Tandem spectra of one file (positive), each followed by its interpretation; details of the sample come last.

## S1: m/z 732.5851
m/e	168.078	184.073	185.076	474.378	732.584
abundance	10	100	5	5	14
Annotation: Tentatively the lipid PC O-33:1 (C41H82NO7P, [M+H]+). RT = 17.8 min.
Assigned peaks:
m/z 732.584 precursor
m/z 168.078 C5H15NO3P+

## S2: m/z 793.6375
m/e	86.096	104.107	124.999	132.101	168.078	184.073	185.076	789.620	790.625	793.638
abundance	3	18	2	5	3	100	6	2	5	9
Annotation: Likely formula C43H86NO8P ([M+NH4]+, ion C43H90N2O8P+). Class: Glycerophospholipids. RT = 17.0 min.
Assigned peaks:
m/z 132.101 C6H14NO2+
m/z 104.107 C5H14NO+

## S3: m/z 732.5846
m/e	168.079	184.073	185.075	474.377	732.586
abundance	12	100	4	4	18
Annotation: Tentatively the lipid PC O-33:1 (C41H82NO7P, [M+H]+). RT = 17.7 min.
Assigned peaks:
m/z 732.586 precursor
m/z 168.079 C5H15NO3P+

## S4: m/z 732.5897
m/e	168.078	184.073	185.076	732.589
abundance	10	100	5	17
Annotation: Likely the lipid PC O-33:1 (C41H82NO7P, [M+H]+). RT = 17.0 min.
Assigned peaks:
m/z 732.589 precursor
m/z 168.078 C5H15NO3P+

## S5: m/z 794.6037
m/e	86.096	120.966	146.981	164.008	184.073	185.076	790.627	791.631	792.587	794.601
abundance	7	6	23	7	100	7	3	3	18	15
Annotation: Tentative composition C46H85NO7P+. Class: Glycerophospholipids. RT = 21.6 min.
Assigned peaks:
m/z 794.601 precursor
m/z 86.096 C5H12N+

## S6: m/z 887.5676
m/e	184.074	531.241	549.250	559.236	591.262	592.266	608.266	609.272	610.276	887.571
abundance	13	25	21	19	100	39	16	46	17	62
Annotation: Tentative composition C55H75N4O6+. The call may need more than this one scan. RT = 18.3 min.
Candidates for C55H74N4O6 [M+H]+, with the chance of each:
Bacteriochlorophyll B, CC=C1c2cc3[nH]c4c(c3C)C(=O)C(C(=O)OC)c4c3nc(cc4[nH]c(cc(n2)C1C)c(C(C)=O)c4C)C(C)C3CCC(=O)OCC=C(C)CCCC(C)CCCC(C)CCCC(C)C (0.08)
C=Cc1c2[nH]c(c1C)C=C1NC(=C3c4[nH]c(c(C)c4C(=O)C3C(=O)OC)C=c3[nH]c(c(C=O)c3CC)=C2)C(CCC(=O)OCC=C(C)CCCC(C)CCCC(C)CCCC(C)C)C1C (0.03)
not listed (0.89)
Assigned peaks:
m/z 887.571 precursor
m/z 609.272 C35H37N4O6+
m/z 591.262 C35H35N4O5+
m/z 559.236 C34H31N4O4+
m/z 549.250 C33H33N4O4+
m/z 531.241 C33H31N4O3+

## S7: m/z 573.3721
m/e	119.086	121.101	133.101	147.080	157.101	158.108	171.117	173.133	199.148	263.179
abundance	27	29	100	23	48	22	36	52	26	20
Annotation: Tentative composition C41H49O2+. RT = 19.4 min.
Assigned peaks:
m/z 263.179 C20H23+
m/z 199.148 C15H19+
m/z 173.133 C13H17+
m/z 171.117 C13H15+
m/z 157.101 C12H13+
m/z 147.080 C10H11O+
m/z 133.101 C10H13+
m/z 121.101 C9H13+
m/z 119.086 C9H11+

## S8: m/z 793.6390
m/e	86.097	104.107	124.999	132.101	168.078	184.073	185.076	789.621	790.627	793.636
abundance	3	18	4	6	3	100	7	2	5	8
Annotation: Likely formula C43H86NO8P ([M+NH4]+, ion C43H90N2O8P+). Class: Glycerophospholipids. RT = 17.0 min.
Assigned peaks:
m/z 132.101 C6H14NO2+
m/z 104.107 C5H14NO+

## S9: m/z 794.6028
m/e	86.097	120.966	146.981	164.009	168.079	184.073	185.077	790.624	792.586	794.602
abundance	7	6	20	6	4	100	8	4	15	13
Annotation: Tentative composition C46H85NO7P+. RT = 21.6 min.
Assigned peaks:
m/z 794.602 precursor
m/z 86.097 C5H12N+

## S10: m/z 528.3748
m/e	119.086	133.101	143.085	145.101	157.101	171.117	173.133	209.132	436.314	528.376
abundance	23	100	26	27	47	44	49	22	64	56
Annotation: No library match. No formula scored well. By mass alone: 173.133 C13H17+, 171.117 C13H15+, 157.101 C12H13+, 145.101 C11H13+, 143.085 C11H11+, 133.101 C10H13+, 119.086 C9H11+. RT = 19.3 min

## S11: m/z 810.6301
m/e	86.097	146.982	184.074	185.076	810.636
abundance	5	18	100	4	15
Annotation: Tentative composition C47H89NO7P+. Class: Glycerophospholipids. This scan alone may not settle the call. RT = 18.7 min.
Assigned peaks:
m/z 810.636 precursor
m/z 86.097 C5H12N+

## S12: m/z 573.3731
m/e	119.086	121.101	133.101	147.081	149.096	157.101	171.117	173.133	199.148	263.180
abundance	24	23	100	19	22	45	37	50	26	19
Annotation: Tentative composition C41H49O2+. RT = 19.3 min.
Assigned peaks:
m/z 263.180 C20H23+
m/z 199.148 C15H19+
m/z 173.133 C13H17+
m/z 171.117 C13H15+
m/z 157.101 C12H13+
m/z 149.096 C10H13O+
m/z 147.081 C10H11O+
m/z 133.101 C10H13+
m/z 121.101 C9H13+
m/z 119.086 C9H11+

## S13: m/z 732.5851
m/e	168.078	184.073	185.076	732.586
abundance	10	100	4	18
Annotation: Tentatively the lipid PC O-33:1 (C41H82NO7P, [M+H]+). RT = 17.7 min.
Assigned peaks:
m/z 732.586 precursor
m/z 168.078 C5H15NO3P+

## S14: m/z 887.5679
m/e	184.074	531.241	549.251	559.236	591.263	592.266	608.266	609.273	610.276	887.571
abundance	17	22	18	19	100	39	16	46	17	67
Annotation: Tentative composition C55H75N4O6+. The call may need more than this one scan. RT = 18.2 min.
Candidates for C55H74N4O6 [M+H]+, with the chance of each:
Bacteriochlorophyll B, CC=C1c2cc3[nH]c4c(c3C)C(=O)C(C(=O)OC)c4c3nc(cc4[nH]c(cc(n2)C1C)c(C(C)=O)c4C)C(C)C3CCC(=O)OCC=C(C)CCCC(C)CCCC(C)CCCC(C)C (0.08)
C=Cc1c2[nH]c(c1C)C=C1NC(=C3c4[nH]c(c(C)c4C(=O)C3C(=O)OC)C=c3[nH]c(c(C=O)c3CC)=C2)C(CCC(=O)OCC=C(C)CCCC(C)CCCC(C)CCCC(C)C)C1C (0.03)
not listed (0.89)
Assigned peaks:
m/z 887.571 precursor
m/z 609.273 C35H37N4O6+
m/z 591.263 C35H35N4O5+
m/z 559.236 C34H31N4O4+
m/z 549.251 C33H33N4O4+
m/z 531.241 C33H31N4O3+

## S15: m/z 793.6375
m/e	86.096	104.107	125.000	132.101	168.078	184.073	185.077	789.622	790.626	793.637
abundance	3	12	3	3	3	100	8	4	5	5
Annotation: Likely formula C43H86NO8P ([M+NH4]+, ion C43H90N2O8P+). Class: Glycerophospholipids. RT = 17.1 min.
Assigned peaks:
m/z 104.107 C5H14NO+

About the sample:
Source: Mycale (sponge)
Setting: Solomon Islands
Method: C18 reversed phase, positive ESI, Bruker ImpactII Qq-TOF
Material: frozen sponge tissue
Extract: dichloromethane-methanol (1:1)
Project: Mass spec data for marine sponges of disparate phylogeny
